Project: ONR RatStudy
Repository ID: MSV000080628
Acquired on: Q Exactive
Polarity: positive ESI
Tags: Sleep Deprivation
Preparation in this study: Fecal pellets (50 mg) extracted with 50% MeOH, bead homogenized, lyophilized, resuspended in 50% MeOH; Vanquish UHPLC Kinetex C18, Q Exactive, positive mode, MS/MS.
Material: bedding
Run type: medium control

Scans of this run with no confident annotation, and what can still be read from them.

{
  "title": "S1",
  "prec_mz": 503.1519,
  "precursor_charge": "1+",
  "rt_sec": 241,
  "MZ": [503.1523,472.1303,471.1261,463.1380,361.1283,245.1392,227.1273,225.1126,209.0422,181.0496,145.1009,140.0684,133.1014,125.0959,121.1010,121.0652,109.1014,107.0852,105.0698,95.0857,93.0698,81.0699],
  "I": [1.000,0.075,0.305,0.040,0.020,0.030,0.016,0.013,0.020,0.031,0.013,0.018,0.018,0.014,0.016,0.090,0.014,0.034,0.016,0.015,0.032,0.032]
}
Ion formula probably C23H28NaO11+. Confidence 0.88.
Annotated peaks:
503.1523: C23H28NaO11+ (precursor)
471.1261: C22H24NaO10+
361.1283: C19H21O7+
245.1392: C12H21O5+
227.1273: C12H19O4+
225.1126: C12H17O4+
209.0422: C8H10NaO5+
181.0496: C9H9O4+
145.1009: C11H13+
133.1014: C10H13+
125.0959: C8H13O+
121.1010: C9H13+
121.0652: C8H9O+
109.1014: C8H13+
107.0852: C8H11+
105.0698: C8H9+
95.0857: C7H11+
93.0698: C7H9+
81.0699: C6H9+

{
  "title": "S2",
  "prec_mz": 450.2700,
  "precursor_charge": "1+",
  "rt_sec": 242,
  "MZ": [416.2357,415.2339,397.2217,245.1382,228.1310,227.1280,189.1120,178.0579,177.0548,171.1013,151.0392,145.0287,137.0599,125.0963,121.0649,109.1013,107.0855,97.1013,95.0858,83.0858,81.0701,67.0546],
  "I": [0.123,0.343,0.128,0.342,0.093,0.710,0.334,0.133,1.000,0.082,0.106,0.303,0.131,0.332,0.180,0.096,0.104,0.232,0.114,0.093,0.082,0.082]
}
Ion formula probably C21H40NO9+.
Annotated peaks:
415.2339: C21H35O8+
397.2217: C21H33O7+
245.1382: C12H21O5+
227.1280: C12H19O4+
189.1120: C9H17O4+
177.0548: C10H9O3+
171.1013: C9H15O3+
151.0392: C8H7O3+
145.0287: C9H5O2+
137.0599: C8H9O2+
125.0963: C8H13O+
121.0649: C8H9O+
109.1013: C8H13+
107.0855: C8H11+
97.1013: C7H13+
95.0858: C7H11+
83.0858: C6H11+
81.0701: C6H9+
67.0546: C5H7+

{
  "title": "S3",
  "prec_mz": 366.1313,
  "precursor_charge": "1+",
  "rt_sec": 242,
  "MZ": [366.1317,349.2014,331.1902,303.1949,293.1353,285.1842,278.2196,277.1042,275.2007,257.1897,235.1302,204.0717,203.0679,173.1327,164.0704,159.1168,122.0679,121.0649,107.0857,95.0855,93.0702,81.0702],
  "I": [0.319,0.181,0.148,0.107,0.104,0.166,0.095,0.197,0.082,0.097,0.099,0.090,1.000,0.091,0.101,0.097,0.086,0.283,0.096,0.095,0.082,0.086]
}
Small ions: 173.1327 C13H17+, 159.1168 C12H15+, 107.0857 C8H11+, 95.0855 C7H11+, 93.0702 C7H9+, 81.0702 C6H9+.
